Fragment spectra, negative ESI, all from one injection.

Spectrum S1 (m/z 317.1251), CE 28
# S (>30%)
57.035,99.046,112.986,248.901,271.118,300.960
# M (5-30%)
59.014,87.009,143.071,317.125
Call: Ion formula probably C14H21O8-. Another ion of the same compound would help confirm this. Estimated probability 0.69. The spectrum may be mixed. Elutes at 13.7 min.
Fragment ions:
  57.035 = C3H5O-
  59.014 = C2H3O2-
  87.009 = C3H3O3-
  99.046 = C5H7O2-
  143.071 = C7H11O3-
  271.118 = C13H19O6- (loss of CH2O2)
  317.125 = precursor

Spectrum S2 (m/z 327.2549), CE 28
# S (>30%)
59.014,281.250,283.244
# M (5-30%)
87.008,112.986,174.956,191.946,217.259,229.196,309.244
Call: Ion formula probably C19H35O4-. The call may need more than this one scan. Estimated probability 0.84. The spectrum may be mixed. Elutes at 13.8 min.
Fragment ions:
  59.014 = C2H3O2-
  87.008 = C3H3O3-
  229.196 = C17H25- (loss of C2H10O4)
  281.250 = C18H33O2- (loss of CH2O2)
  309.244 = C19H33O3- (loss of H2O)

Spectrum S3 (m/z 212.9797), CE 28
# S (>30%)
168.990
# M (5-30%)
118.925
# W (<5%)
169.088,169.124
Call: Tentatively PFBA, O=C(O)C(F)(F)C(F)(F)C(F)(F)F (C4HF7O2, [M-H]-). Likely class: Alkyl halides. Estimated probability 0.57. Elutes at 13.8 min.
Possible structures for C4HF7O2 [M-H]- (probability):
  PFBA, O=C(O)C(F)(F)C(F)(F)C(F)(F)F, p=0.57
  something else, p=0.43
Fragment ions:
  168.990 = C3F7- (loss of CO2)

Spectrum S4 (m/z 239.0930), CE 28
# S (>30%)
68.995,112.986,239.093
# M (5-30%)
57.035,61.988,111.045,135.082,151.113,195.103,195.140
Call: Ion formula C12H15O5-; adduct and structure open. Another ion of the same compound would help confirm this. Much of the strong signal is not assigned to this ion. The spectrum may be mixed. Elutes at 13.8 min.

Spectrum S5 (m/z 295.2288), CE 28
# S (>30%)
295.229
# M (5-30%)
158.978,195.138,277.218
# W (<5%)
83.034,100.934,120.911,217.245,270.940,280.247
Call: Ion formula C18H31O3-; adduct and structure open. Elutes at 13.8 min.

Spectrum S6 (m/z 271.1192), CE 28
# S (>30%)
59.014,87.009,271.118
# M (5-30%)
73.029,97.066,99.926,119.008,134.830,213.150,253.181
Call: Ion formula C13H19O6-; adduct and structure open. This scan alone may not settle the call. Estimated probability 0.98. The spectrum may be mixed. Elutes at 13.8 min.
Fragment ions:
  59.014 = C2H3O2-
  73.029 = C3H5O2-
  87.009 = C3H3O3-
  97.066 = C6H9O-
  271.118 = precursor

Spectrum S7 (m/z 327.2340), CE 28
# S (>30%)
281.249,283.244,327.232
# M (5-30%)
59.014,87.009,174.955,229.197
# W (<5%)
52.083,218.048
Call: Ion formula C22H31O2-; adduct and structure open. Likely class: Fatty Acyls. May be an in-source fragment. Estimated probability 0.99. Elutes at 13.8 min.
Fragment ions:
  59.014 = C2H3O2-
  229.197 = C17H25- (loss of C5H6O2)
  283.244 = C21H31- (loss of CO2)
  327.232 = precursor

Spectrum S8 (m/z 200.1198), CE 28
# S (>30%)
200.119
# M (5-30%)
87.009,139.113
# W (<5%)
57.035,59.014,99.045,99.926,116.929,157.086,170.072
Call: Fragments with one fitting formula: 170.072 C10H8N3-, 139.113 C9H15O-. Elutes at 13.8 min.

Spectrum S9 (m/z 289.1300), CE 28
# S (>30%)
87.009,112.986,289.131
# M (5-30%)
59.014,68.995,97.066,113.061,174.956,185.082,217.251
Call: Ion formula probably C13H21O7-. Another ion of the same compound would help confirm this. Elutes at 13.8 min.

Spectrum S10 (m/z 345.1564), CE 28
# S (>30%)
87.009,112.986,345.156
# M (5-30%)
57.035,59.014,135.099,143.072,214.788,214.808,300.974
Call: Ion formula probably C16H25O8-. This scan alone may not settle the call. Elutes at 13.8 min.

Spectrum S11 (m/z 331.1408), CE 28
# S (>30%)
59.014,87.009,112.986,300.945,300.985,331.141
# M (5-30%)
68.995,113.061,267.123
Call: Ion formula probably C15H23O8-. Another ion of the same compound would help confirm this. The spectrum may be mixed. Elutes at 13.8 min.

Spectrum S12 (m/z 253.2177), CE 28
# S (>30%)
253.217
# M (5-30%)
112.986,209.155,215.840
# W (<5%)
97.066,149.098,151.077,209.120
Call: A weak lead: FA 16:1, C16H30O2, [M-H]-. Elutes at 13.9 min.

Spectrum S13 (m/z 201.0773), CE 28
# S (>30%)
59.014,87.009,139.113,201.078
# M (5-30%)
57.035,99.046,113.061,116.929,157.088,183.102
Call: Ion formula probably C9H13O5-. This scan alone may not settle the call. Estimated probability 0.83. The spectrum may be mixed. Elutes at 13.9 min.
Fragment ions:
  57.035 = C3H5O-
  59.014 = C2H3O2-
  87.009 = C3H3O3-
  99.046 = C5H7O2-
  113.061 = C6H9O2- (loss of C3H4O3)
  157.088 = C8H13O3- (loss of CO2)
  201.078 = precursor

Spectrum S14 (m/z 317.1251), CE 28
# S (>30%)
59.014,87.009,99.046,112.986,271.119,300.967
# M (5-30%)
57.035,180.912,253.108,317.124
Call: Ion formula probably C14H21O8-. Another ion of the same compound would help confirm this. Estimated probability 0.84. Elutes at 13.9 min.
Fragment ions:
  57.035 = C3H5O-
  59.014 = C2H3O2-
  87.009 = C3H3O3-
  99.046 = C5H7O2-
  253.108 = C13H17O5- (loss of CH2O2 + H2O)
  271.119 = C13H19O6- (loss of CH2O2)
  317.124 = precursor

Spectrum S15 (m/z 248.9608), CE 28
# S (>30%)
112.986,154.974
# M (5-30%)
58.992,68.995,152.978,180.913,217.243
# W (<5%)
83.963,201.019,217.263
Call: Reads as inorganic or metal-containing ion. Estimated probability 0.80. Elutes at 13.9 min.

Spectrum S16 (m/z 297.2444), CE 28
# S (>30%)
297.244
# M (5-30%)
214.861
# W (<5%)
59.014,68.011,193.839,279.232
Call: Ion formula C18H33O3-; adduct and structure open. Elutes at 13.9 min.

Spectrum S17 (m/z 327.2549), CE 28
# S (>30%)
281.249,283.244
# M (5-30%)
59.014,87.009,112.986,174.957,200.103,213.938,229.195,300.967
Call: Ion formula probably C19H35O4-. The call may need more than this one scan. Estimated probability 0.84. The spectrum may be mixed. Elutes at 13.9 min.
Fragment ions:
  59.014 = C2H3O2-
  87.009 = C3H3O3-
  281.249 = C18H33O2- (loss of CH2O2)

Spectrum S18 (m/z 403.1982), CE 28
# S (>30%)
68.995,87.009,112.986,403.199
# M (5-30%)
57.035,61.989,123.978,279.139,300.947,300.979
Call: Fragments with one fitting formula: 87.009 C3H3O3-, 57.035 C3H5O-. The spectrum may be mixed. Elutes at 13.9 min.

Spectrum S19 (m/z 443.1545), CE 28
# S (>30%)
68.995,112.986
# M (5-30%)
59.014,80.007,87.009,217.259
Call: Fragments with one fitting formula: 87.009 C3H3O3-, 59.014 C2H3O2-. The spectrum may be mixed. Elutes at 13.9 min.

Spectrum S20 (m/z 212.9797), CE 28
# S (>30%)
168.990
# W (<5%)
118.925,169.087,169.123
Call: Tentatively PFBA, O=C(O)C(F)(F)C(F)(F)C(F)(F)F (C4HF7O2, [M-H]-). Likely class: Alkyl halides. Estimated probability 0.58. Elutes at 13.9 min.
Possible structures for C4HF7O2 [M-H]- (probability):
  PFBA, O=C(O)C(F)(F)C(F)(F)C(F)(F)F, p=0.58
  something else, p=0.42
Fragment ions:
  168.990 = C3F7- (loss of CO2)

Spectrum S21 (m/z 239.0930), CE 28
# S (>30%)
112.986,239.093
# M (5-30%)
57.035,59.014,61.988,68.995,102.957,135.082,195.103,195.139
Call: Ion formula C12H15O5-; adduct and structure open. Another ion of the same compound would help confirm this. The spectrum may be mixed. Elutes at 13.9 min.

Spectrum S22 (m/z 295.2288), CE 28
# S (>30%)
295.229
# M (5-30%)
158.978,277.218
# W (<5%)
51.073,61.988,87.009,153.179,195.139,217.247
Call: Ion formula C18H31O3-; adduct and structure open. This scan alone may not settle the call. Elutes at 13.9 min.

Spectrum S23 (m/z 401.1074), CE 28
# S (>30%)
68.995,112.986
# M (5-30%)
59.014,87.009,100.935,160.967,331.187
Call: Fragments with one fitting formula: 87.009 C3H3O3-, 59.014 C2H3O2-. The spectrum may be mixed. Elutes at 14.0 min.

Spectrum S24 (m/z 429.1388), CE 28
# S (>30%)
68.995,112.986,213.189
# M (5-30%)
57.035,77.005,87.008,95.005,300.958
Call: Fragments with one fitting formula: 87.008 C3H3O3-, 57.035 C3H5O-. The spectrum may be mixed. Elutes at 14.0 min.

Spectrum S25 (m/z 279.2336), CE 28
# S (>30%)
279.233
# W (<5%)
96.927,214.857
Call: Ion formula probably C18H31O2-. Another ion of the same compound would help confirm this. Elutes at 14.0 min.

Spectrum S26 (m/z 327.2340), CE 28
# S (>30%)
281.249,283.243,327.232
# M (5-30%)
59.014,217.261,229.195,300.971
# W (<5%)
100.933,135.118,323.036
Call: Ion formula C22H31O2-; adduct and structure open. May be an in-source fragment. Elutes at 14.0 min.

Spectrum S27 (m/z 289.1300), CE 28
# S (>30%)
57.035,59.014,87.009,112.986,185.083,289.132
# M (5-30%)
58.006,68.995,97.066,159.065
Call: Fragments with one fitting formula: 97.066 C6H9O-, 87.009 C3H3O3-, 59.014 C2H3O2-, 57.035 C3H5O-. Elutes at 14.0 min.

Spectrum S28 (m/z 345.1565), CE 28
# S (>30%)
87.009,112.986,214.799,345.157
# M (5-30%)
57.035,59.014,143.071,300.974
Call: Ion formula probably C16H25O8-. This scan alone may not settle the call. Elutes at 14.0 min.

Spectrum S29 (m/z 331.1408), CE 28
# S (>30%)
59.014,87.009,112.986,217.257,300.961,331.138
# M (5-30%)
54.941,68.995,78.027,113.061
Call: Fragments with one fitting formula: 87.009 C3H3O3-, 59.014 C2H3O2-. The spectrum may be mixed. Elutes at 14.0 min.

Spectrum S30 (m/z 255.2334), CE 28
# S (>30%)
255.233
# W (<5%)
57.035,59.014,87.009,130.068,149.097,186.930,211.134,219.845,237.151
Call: Ion formula probably C16H31O2-. Elutes at 14.0 min.

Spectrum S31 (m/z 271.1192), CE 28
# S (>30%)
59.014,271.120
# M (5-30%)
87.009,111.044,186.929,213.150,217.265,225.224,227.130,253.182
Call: Ion formula C13H19O6-; adduct and structure open. This scan alone may not settle the call. The spectrum may be mixed. Elutes at 14.0 min.

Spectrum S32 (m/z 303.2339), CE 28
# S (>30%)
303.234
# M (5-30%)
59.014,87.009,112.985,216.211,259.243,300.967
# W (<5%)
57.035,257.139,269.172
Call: Ion formula C20H31O2-; adduct and structure open. This scan alone may not settle the call. Elutes at 14.0 min.

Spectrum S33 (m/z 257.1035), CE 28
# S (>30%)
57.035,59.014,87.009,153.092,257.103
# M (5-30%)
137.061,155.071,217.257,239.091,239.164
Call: Ion formula C12H17O6-; adduct and structure open. This scan alone may not settle the call. Estimated probability 0.97. The spectrum may be mixed. Elutes at 14.0 min.
Fragment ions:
  57.035 = C3H5O-
  59.014 = C2H3O2-
  87.009 = C3H3O3-
  137.061 = C8H9O2-
  153.092 = C9H13O2-
  155.071 = C8H11O3-
  257.103 = precursor

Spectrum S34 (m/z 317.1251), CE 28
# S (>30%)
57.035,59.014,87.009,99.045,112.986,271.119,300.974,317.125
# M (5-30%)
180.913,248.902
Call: Ion formula probably C14H21O8-. Another ion of the same compound would help confirm this. Estimated probability 0.55. The spectrum may be mixed. Elutes at 14.0 min.
Fragment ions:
  57.035 = C3H5O-
  59.014 = C2H3O2-
  87.009 = C3H3O3-
  99.045 = C5H7O2-
  271.119 = C13H19O6- (loss of CH2O2)
  317.125 = precursor

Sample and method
Organism: Mus musculus
Acquired on: Thermo Q Exactive HF hybrid Orbitrap
Study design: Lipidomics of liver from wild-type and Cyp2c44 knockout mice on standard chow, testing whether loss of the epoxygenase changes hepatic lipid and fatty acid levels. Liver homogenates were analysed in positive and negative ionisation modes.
Material: liver
Medium: standard chow diet
Title: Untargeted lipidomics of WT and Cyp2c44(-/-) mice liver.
